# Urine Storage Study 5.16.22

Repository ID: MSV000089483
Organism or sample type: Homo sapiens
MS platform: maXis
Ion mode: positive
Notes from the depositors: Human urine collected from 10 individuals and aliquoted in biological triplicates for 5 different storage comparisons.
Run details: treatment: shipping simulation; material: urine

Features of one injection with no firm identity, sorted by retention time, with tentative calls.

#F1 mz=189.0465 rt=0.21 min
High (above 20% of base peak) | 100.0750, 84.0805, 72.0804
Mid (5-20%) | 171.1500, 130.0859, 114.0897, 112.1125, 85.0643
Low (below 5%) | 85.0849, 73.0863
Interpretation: Not annotated.

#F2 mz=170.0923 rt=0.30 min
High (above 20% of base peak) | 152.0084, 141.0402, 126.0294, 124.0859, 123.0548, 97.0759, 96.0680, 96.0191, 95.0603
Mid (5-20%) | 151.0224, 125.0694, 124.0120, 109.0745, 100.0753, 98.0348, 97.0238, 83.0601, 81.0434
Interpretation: C7H12N3O2+; most likely C7H11N3O2 as [M+H]+. No structure assigned.
Candidates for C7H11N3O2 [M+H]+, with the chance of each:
  3-methylhistidine, Cn1cncc1CC(N)C(=O)O: 23%
  1-Methyl-L-histidine, Cn1cnc(CC(N)C(=O)O)c1: 6%
  other: 71%
Annotated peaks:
  126.0294: C4H4N3O2+ loss of C3H8
  124.0859: C6H10N3+ loss of CH2O2
  123.0548: C6H7N2O+ loss of CH5NO
  100.0753: C5H10NO+ loss of C2H2N2O
  98.0348: C3H4N3O+ loss of C4H8O
  97.0759: C5H9N2+ loss of C2H3NO2
  96.0191: C3H2N3O+ loss of C4H10O
  95.0603: C5H7N2+ loss of C2H5NO2
  83.0601: C4H7N2+ loss of C3H5NO2

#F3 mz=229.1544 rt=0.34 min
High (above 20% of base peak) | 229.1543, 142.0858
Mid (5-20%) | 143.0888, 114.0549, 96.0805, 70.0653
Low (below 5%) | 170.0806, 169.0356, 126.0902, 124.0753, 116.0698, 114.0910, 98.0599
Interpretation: Tentatively Tmap, CC(C(=O)N1CCCC1C(=O)[O-])[N+](C)(C)C (C11H21N2O3, [M]+).
Candidates, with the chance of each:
  Tmap, CC(C(=O)N1CCCC1C(=O)[O-])[N+](C)(C)C as [M]+: 68%
  C[N+](C)(C)CCC(=O)N1CCCC1C(=O)O as [M]+ (in silico): 3%
  other: 29%
Annotated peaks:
  229.1543: C11H21N2O3+ (precursor)
  142.0858: C7H12NO2+ loss of C4H9NO
  124.0753: C7H10NO+
  114.0910: C6H12NO+
  114.0549: C5H8NO2+
  96.0805: C6H10N+
  70.0653: C4H8N+

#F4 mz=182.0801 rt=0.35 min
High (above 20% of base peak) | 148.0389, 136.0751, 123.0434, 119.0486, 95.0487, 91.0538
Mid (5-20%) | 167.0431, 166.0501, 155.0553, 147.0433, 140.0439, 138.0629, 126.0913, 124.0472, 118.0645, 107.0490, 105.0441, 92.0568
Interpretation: Mass differences fit CH2O2 to 136.0751. Small ions: 136.0751 C8H10NO+, 126.0913 C7H12NO+, 118.0645 C8H8N+, 107.0490 C7H7O+, 105.0441 C6H5N2+, 91.0538 C7H7+.

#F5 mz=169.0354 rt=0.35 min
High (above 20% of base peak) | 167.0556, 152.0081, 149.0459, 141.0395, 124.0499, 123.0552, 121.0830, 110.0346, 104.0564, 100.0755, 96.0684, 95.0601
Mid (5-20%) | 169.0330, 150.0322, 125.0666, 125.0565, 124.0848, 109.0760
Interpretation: C5H5N4O3+; most likely C5H4N4O3 as [M+H]+. No structure assigned. Some main peaks are unassigned, so the spectrum may be mixed.

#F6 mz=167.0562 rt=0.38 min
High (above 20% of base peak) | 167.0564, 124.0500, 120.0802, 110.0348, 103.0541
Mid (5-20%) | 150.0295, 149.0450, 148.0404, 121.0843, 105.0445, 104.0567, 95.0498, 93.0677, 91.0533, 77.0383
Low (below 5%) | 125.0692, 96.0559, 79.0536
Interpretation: C6H7N4O2+; most likely C6H6N4O2 as [M+H]+. No structure assigned. Some main peaks are unassigned, so the spectrum may be mixed.

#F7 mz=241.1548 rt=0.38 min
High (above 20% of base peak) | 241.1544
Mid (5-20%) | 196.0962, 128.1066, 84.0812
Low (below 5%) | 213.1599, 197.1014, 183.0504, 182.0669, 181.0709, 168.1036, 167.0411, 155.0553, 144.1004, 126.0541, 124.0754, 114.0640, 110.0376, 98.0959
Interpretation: Tentative composition C12H21N2O3+.
Candidates, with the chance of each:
  N,N-dimethyl-prolyl-proline, C[N+]1(C)CCCC1C(=O)N1CCCC1C(=O)O as [M]+: 21%
  CN1CCCC(C(=O)N2CCCC2C(=O)O)C1 as [M+H]+: 3%
  other: 76%
Annotated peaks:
  241.1544: C12H21N2O3+ (precursor)
  213.1599: C11H21N2O2+ loss of CO
  196.0962: C10H14NO3+ loss of C2H7N
  128.1066: C7H14NO+
  126.0541: C6H8NO2+
  124.0754: C7H10NO+
  98.0959: C6H12N+
  84.0812: C5H10N+

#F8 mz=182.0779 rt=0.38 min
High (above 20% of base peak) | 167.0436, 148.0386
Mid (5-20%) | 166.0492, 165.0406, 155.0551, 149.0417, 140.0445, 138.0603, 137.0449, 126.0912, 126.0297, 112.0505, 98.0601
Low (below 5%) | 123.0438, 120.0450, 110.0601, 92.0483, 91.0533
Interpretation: Small ions: 140.0445 C5H6N3O2+, 126.0912 C7H12NO+, 112.0505 C4H6N3O+, 98.0601 C5H8NO+.
